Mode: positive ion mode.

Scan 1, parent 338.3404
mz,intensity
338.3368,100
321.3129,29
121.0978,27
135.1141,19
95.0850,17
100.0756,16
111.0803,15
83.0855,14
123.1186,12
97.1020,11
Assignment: Losses from the precursor: NH3 to 321.3129. No confident formula. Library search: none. Elutes at 7.8 min.

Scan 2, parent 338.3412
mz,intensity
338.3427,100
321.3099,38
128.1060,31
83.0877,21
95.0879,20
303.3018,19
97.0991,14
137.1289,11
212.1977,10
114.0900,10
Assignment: The ion is C22H44NO+. Elutes at 7.8 min.

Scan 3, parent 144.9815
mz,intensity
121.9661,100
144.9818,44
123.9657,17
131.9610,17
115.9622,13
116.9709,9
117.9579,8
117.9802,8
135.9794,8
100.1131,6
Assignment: Reads as inorganic or metal-containing ion. Elutes at 7.8 min.

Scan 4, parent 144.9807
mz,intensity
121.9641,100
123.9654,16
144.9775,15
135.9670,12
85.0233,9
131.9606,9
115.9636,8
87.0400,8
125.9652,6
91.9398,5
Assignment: Ion formula probably C2H7ClO3P+. This scan alone may not settle the call. Some main peaks are unassigned, so the spectrum may be mixed. Elutes at 7.8 min.

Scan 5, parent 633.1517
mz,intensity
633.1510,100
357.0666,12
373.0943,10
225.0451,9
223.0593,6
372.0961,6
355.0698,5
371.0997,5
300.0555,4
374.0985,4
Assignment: No confident formula. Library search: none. Elutes at 7.6 min.

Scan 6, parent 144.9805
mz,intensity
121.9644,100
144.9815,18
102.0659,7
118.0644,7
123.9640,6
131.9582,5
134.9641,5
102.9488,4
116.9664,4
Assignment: Ion formula probably C2H7ClO3P+. This scan alone may not settle the call. Some main peaks are unassigned, so the spectrum may be mixed. Elutes at 7.6 min.

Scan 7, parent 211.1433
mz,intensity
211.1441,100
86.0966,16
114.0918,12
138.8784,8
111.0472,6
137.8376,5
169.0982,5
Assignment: C11H19N2O2+; most likely C11H18N2O2 as [M+H]+. No structure assigned. This scan alone may not settle the call. Elutes at 7.5 min.
Annotated peaks: m/z 86.0966 C5H12N+; m/z 114.0918 C6H12NO+; m/z 169.0982 C8H13N2O2+; m/z 211.1441 C11H19N2O2+ (precursor)
Ranked candidates for C11H18N2O2 [M+H]+: Cyclo(proline-leucine), CC(C)CC1NC(=O)C2CCCN2C1=O: 0.28; none of these: 0.72

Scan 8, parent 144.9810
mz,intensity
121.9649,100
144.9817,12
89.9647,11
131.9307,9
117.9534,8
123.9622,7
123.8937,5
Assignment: Ion formula probably C2H7ClO3P+. This scan alone may not settle the call. Some main peaks are unassigned, so the spectrum may be mixed. Elutes at 7.8 min.

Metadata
Source given for the study: Escherichia coli
Acquired on: maXis 4G
Sample: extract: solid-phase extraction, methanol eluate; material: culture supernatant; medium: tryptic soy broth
Project: AMG Bloom Attack
